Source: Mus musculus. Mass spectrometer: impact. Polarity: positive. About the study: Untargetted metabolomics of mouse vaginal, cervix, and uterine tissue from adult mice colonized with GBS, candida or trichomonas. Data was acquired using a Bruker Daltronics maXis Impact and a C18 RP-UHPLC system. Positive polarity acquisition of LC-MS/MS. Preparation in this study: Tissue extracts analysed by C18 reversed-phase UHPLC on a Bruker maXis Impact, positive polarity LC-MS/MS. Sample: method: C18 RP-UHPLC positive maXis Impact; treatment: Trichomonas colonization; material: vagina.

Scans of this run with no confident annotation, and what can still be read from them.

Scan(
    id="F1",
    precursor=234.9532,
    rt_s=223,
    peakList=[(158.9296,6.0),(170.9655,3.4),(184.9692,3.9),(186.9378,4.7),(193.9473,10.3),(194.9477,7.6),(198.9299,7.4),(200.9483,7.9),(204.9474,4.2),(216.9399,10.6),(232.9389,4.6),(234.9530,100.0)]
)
Reads as inorganic or metal-containing ion. Confidence 0.80.

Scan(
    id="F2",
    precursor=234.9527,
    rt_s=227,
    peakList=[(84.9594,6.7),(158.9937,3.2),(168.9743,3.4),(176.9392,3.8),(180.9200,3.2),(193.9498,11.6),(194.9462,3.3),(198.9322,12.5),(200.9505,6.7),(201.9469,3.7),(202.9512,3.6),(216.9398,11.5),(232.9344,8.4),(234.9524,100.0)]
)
Reads as inorganic or metal-containing ion. Confidence 0.80.

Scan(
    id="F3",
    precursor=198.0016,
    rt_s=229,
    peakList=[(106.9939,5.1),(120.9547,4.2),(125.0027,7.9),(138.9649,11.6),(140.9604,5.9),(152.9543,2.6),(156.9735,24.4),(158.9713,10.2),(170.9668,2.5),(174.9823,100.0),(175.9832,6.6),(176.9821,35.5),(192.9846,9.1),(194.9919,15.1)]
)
Reads as inorganic or metal-containing ion. Confidence 0.80.

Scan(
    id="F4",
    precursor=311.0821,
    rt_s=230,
    peakList=[(92.0500,22.3,"C6H6N+"),(108.0449,38.5,"C6H6NO+"),(127.0510,4.2,"C5H7N2O2+"),(141.0536,3.9),(154.0621,11.4,"C6H8N3O2+"),(155.0697,8.1),(156.0123,41.5,"C6H6NO2S+"),(156.0779,100.0,"C6H10N3O2+"),(157.0804,6.4),(173.0595,8.2),(218.0244,7.9,"C6H8N3O4S+ loss of C6H7N"),(230.0812,4.9),(245.1045,11.8,"C12H13N4O2+ loss of H2O2S"),(311.0819,17.1,"C12H15N4O4S+ (precursor)")]
)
Likely Sulfadimethoxine, COc1cc(NS(=O)(=O)c2ccc(N)cc2)nc(OC)n1 (C12H14N4O4S, [M+H]+). Confidence 0.79.
Candidates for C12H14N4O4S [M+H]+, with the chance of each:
  Sulfadimethoxine, COc1cc(NS(=O)(=O)c2ccc(N)cc2)nc(OC)n1, p=0.79
  sulphamoprine, COc1cc(OC)nc(NS(=O)(=O)c2ccc(N)cc2)n1, p=0.09
  Sulfadoxine, COc1ncnc(NS(=O)(=O)c2ccc(N)cc2)c1OC, p=0.05
  something else, p=0.07

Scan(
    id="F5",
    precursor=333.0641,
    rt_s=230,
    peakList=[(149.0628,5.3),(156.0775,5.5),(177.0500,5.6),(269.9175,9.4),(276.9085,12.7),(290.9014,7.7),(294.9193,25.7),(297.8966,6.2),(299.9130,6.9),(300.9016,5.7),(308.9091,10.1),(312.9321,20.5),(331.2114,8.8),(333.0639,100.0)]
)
Composition C12H14N4NaO4S+; not identified further. Another ion of the same compound would help confirm this.

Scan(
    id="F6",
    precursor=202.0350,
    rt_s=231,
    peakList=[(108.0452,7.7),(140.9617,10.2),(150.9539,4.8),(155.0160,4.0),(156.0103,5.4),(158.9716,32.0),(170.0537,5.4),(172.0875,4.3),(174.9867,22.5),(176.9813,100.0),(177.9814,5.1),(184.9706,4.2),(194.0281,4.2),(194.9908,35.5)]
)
Reads as inorganic or metal-containing ion. Confidence 0.80.

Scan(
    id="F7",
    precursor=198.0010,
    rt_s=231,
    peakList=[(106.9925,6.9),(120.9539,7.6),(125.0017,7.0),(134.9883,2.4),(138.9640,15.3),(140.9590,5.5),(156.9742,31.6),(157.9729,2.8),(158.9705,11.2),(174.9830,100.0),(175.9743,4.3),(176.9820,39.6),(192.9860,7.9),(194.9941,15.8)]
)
Reads as inorganic or metal-containing ion. Confidence 0.80.

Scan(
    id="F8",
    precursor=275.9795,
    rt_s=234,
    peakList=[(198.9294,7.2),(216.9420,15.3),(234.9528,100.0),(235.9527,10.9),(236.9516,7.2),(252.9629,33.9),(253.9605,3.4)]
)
Reads as inorganic or metal-containing ion. Confidence 0.80.

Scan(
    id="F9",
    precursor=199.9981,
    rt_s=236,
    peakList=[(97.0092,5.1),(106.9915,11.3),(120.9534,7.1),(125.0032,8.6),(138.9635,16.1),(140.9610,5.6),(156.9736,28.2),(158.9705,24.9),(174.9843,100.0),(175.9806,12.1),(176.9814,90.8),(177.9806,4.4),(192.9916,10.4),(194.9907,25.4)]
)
Reads as inorganic or metal-containing ion. Confidence 0.80.

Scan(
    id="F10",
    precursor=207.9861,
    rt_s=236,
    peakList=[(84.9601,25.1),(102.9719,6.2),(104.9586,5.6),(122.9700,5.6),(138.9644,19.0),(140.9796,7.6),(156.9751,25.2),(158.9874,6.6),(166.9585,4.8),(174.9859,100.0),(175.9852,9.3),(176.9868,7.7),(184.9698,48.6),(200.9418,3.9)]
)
Reads as inorganic or metal-containing ion. Confidence 0.80.

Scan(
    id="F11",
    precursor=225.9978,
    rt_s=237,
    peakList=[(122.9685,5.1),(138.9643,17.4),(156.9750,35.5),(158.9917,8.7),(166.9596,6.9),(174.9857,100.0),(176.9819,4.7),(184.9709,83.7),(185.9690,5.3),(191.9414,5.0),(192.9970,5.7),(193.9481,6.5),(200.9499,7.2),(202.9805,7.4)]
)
Reads as inorganic or metal-containing ion. Confidence 0.80.

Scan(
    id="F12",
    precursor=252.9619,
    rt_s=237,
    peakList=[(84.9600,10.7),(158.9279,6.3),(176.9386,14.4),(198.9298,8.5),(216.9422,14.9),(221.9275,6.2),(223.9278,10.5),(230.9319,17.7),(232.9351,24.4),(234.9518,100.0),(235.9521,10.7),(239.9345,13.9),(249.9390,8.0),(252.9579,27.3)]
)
Reads as inorganic or metal-containing ion. Confidence 0.80.

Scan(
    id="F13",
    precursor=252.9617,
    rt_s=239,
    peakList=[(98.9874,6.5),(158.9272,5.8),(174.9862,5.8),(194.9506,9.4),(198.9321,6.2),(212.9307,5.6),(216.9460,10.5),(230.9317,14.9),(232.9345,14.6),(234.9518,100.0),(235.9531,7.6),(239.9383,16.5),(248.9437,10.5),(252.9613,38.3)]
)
Reads as inorganic or metal-containing ion. Confidence 0.80.

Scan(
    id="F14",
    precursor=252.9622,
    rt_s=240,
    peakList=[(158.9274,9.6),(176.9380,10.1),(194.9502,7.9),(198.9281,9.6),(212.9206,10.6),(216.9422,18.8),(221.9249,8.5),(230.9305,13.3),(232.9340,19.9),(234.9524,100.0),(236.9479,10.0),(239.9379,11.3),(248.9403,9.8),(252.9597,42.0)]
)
Reads as inorganic or metal-containing ion. Confidence 0.80.

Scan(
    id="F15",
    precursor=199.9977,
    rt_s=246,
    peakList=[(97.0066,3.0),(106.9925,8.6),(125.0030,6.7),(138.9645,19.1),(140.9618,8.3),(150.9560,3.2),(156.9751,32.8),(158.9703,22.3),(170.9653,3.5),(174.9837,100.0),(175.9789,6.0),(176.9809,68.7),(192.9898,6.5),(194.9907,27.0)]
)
Reads as inorganic or metal-containing ion. Confidence 0.80.

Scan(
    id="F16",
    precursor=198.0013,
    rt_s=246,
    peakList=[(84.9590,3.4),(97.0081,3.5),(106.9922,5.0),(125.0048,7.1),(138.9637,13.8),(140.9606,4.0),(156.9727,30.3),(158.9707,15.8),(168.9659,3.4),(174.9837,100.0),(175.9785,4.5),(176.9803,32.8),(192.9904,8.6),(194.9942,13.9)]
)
Reads as inorganic or metal-containing ion. Confidence 0.80.

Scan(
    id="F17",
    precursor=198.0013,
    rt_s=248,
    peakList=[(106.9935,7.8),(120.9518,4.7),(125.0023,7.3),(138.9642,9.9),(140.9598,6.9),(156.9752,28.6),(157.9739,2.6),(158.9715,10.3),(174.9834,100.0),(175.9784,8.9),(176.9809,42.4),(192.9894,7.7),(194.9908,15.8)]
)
Reads as inorganic or metal-containing ion. Confidence 0.80.

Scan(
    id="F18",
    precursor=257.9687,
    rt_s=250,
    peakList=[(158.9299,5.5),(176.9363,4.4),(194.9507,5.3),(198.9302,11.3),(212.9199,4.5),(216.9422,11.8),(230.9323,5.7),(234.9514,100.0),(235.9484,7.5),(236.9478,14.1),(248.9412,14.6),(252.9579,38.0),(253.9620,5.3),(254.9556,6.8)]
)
Reads as inorganic or metal-containing ion. Confidence 0.80.

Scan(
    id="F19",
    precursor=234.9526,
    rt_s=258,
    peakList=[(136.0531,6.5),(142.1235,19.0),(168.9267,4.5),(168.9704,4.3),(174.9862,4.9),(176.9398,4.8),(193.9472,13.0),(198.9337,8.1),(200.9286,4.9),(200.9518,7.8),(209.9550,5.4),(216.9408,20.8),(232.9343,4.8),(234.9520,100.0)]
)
Reads as inorganic or metal-containing ion. Confidence 0.80.

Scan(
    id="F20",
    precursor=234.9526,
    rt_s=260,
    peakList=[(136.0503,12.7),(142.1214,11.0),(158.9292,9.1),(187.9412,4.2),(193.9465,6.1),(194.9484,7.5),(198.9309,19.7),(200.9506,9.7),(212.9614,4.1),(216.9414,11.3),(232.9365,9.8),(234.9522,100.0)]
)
Reads as inorganic or metal-containing ion. Confidence 0.80.

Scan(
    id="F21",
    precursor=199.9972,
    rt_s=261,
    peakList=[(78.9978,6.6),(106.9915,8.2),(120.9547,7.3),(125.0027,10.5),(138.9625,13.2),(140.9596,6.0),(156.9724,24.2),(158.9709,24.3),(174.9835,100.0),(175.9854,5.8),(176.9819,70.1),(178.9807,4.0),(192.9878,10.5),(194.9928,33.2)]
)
Reads as inorganic or metal-containing ion. Confidence 0.80.

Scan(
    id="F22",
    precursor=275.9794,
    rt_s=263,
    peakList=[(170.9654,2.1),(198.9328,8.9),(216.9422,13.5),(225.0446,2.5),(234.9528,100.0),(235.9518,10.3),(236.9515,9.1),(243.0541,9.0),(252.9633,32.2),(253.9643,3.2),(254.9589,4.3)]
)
Reads as inorganic or metal-containing ion. Confidence 0.80.

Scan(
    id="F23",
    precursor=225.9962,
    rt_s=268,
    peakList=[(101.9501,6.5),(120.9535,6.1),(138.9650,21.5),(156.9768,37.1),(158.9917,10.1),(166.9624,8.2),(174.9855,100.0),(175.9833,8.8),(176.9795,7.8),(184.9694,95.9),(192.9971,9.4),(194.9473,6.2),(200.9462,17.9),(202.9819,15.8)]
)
Reads as inorganic or metal-containing ion. Confidence 0.80.

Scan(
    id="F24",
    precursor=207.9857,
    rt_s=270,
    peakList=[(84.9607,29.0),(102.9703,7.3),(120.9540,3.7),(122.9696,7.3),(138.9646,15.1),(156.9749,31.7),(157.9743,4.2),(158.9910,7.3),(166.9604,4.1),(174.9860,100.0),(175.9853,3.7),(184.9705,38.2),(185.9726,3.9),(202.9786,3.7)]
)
Reads as inorganic or metal-containing ion. Confidence 0.80.

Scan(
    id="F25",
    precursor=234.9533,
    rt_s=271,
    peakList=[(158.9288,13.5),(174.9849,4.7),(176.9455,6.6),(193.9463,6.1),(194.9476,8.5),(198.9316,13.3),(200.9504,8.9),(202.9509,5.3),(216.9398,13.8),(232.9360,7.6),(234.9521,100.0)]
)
Reads as inorganic or metal-containing ion. Confidence 0.80.

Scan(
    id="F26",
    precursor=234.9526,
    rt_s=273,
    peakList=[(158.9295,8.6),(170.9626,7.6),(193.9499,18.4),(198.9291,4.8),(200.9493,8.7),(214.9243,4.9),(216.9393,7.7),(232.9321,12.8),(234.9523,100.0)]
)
Reads as inorganic or metal-containing ion. Confidence 0.80.

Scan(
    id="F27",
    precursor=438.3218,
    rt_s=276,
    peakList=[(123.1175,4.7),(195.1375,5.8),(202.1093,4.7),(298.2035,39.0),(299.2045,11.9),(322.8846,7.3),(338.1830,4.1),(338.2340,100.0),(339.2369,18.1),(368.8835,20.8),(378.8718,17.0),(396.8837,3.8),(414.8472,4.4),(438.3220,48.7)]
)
Formula candidates: C25H44NO5+ 0.28.

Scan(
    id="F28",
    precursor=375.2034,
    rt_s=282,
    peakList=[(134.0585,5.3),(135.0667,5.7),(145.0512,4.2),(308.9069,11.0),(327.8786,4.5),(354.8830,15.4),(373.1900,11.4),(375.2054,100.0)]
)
Best ion formula, uncertain: C22H28N2NaO2+. Another ion of the same compound would help confirm this.

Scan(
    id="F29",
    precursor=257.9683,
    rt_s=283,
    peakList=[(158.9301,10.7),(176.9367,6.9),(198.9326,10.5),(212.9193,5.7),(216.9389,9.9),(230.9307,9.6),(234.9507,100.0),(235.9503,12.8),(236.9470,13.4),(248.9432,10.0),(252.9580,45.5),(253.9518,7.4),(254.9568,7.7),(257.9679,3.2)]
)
Reads as inorganic or metal-containing ion. Confidence 0.80.
